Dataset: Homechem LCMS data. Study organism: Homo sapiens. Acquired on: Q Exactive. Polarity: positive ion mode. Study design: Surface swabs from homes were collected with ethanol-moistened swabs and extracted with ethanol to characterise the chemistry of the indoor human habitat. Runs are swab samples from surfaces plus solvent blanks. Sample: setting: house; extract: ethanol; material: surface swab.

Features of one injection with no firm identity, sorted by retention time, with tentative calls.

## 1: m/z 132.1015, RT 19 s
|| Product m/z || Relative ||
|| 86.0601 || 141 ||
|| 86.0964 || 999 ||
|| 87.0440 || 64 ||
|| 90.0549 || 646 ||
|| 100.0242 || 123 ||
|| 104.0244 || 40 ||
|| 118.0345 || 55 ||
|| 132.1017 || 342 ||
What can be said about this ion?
Tentatively Leucine, CC(C)CC(N)C(=O)O or a related isomer (C6H13NO2, [M+H]+). Likely class: Carboxylic acids and derivatives. Estimated probability 0.53.
Structure candidates for C6H13NO2 [M+H]+, most likely first: Leucine, CC(C)CC(N)C(=O)O (53%); Isoleucine, CCC(C)C(N)C(=O)O (6%); not listed (41%)
Peaks: 86.0601 C4H8NO+ (C2H6O lost); 86.0964 C5H12N+ (CH2O2 lost); 87.0440 C4H7O2+ (C2H7N lost); 90.0549 C3H8NO2+ (C3H6 lost); 132.1017 precursor

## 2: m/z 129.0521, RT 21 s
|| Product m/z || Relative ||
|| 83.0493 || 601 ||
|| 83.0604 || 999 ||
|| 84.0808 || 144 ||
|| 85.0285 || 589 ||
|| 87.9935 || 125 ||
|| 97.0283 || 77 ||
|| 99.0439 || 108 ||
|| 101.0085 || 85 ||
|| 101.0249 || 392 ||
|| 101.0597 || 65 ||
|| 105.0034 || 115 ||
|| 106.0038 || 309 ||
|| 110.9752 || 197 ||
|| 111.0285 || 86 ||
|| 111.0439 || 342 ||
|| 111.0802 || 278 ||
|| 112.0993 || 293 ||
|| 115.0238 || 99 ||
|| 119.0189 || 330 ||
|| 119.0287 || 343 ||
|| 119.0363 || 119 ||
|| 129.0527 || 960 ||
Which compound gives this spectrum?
Small ions: 85.0285 C4H5O2+, 83.0604 C4H7N2+. No formula scored well. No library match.

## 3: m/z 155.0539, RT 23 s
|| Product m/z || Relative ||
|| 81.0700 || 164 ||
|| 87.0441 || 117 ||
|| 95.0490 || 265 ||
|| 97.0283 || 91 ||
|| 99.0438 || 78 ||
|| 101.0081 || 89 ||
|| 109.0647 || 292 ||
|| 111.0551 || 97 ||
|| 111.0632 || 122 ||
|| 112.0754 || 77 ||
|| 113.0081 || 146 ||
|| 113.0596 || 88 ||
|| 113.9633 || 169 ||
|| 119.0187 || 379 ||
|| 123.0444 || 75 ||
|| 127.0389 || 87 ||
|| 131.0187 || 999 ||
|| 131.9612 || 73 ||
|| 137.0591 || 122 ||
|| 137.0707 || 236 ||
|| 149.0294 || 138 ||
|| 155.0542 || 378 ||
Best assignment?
Best ion formula, uncertain: C3H8N4NaO2+. This scan alone may not settle the call.
